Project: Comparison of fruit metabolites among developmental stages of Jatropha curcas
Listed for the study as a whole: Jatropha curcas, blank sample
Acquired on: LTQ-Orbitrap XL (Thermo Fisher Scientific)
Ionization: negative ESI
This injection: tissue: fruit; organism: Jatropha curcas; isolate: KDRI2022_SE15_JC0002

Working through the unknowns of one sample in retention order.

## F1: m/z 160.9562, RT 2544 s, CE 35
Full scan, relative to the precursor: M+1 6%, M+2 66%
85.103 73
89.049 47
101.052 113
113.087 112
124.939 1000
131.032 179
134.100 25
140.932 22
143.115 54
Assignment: Ion formula probably C6H3Cl2O-. Possibly formed in the source.

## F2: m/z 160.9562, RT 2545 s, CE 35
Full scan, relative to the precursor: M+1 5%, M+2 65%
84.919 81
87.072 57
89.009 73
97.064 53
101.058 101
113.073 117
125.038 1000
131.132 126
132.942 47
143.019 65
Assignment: Ion formula probably C6H3Cl2O-. Possibly formed in the source. Some main peaks are unassigned, so the spectrum may be mixed.

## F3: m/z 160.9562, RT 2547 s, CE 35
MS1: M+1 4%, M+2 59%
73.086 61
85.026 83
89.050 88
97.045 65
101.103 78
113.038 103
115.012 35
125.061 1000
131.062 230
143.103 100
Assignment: Ion formula probably C6H3Cl2O-. This scan alone may not settle the call. Some main peaks are unassigned, so the spectrum may be mixed.
